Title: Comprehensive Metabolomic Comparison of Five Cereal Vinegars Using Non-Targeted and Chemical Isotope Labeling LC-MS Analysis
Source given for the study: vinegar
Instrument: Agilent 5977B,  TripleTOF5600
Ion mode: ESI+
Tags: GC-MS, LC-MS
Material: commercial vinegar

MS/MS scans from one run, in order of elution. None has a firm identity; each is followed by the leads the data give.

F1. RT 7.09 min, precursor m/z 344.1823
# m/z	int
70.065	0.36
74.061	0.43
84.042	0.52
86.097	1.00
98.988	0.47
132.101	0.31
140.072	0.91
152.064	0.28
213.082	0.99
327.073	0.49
Ion formula probably C15H26N3O6+. This scan alone may not settle the call. Much of the strong signal is not assigned to this ion.

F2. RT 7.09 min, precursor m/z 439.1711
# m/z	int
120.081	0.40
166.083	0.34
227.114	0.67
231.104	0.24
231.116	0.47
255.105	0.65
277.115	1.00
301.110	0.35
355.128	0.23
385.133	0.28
Ion formula probably C20H27N2O9+. Estimated probability 0.58.
Annotated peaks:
- m/z 120.081 C8H10N+
- m/z 227.114 C11H17NO4+•
- m/z 231.104 C17H13N+•
- m/z 231.116 C18H15+
- m/z 255.105 C19H13N+•
- m/z 355.128 C19H19N2O5+

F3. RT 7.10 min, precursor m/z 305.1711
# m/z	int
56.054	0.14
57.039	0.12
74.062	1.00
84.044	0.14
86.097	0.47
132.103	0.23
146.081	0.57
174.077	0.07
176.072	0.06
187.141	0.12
Small ions: 146.081 C6H12NO3+, 132.103 C6H14NO2+, 86.097 C5H12N+, 84.044 C4H6NO+. Commonly read as 86.097 (leucine or isoleucine immonium), though other structures fit.

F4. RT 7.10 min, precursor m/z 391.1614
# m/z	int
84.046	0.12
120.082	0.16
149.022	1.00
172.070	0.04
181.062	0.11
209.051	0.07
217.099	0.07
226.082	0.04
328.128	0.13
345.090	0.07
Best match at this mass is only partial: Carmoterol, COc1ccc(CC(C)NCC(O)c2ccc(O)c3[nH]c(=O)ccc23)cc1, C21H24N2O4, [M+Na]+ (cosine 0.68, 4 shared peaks). Small ions: 120.082 C8H10N+. Commonly read as 120.082 (phenylalanine immonium), though other structures fit.

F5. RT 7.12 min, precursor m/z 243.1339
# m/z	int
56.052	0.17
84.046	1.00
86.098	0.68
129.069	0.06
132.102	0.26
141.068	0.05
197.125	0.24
Ion formula probably C11H19N2O4+. This spectrum alone may not be enough to confirm it.

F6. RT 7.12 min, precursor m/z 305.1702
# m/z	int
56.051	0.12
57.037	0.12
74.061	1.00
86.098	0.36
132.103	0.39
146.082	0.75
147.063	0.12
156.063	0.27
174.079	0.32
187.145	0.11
Small ions: 146.082 C6H12NO3+, 132.103 C6H14NO2+.

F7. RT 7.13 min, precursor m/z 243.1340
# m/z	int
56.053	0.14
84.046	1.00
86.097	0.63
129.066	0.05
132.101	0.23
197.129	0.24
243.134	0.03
Ion formula C11H19N2O4+; adduct and structure open.

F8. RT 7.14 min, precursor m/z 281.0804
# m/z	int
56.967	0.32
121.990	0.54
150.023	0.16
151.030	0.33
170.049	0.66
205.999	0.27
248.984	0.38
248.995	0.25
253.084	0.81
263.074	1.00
Ion formula probably C17H13O4+. This ion alone may not settle the call. Much of the strong signal is not assigned to this ion.

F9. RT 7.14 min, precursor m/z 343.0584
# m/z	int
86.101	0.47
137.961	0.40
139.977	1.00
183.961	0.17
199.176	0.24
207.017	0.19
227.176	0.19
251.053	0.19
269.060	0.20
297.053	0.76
Neutral losses: CH2O2 to 297.053, C2H2O3 to 269.060.

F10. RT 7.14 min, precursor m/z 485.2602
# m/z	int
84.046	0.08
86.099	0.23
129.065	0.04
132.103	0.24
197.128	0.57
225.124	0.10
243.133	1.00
Ion formula probably C22H37N4O8+. This spectrum alone may not be enough to confirm it.

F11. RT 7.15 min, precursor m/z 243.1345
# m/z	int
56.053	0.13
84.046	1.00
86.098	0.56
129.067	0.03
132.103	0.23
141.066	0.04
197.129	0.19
Neutral losses: CH2O2 to 197.129. Small ions: 132.103 C6H14NO2+.

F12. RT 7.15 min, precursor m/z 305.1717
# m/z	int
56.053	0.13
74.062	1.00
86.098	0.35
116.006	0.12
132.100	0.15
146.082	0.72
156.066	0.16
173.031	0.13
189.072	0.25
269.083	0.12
Small ions: 156.066 C7H10NO3+, 146.082 C6H12NO3+.

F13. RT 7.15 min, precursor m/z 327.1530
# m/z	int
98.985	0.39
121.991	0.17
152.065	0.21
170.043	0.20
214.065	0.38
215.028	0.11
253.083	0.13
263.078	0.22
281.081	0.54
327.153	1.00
Ion formula probably C13H24N2NaO6+. This ion alone may not settle the call.

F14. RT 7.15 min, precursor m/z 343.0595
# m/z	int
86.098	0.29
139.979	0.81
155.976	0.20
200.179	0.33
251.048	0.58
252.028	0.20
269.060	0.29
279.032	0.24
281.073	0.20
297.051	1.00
Neutral losses: C2H2O3 to 269.060.

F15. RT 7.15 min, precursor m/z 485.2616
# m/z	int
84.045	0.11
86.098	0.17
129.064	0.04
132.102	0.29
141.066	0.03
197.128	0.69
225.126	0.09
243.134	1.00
Ion formula probably C22H37N4O8+. Class: Carboxylic acids and derivatives. Estimated probability 0.90.
Annotated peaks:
- m/z 84.045 C4H6NO+
- m/z 132.102 C6H14NO2+
- m/z 197.128 C10H17N2O2+
- m/z 243.134 C11H19N2O4+
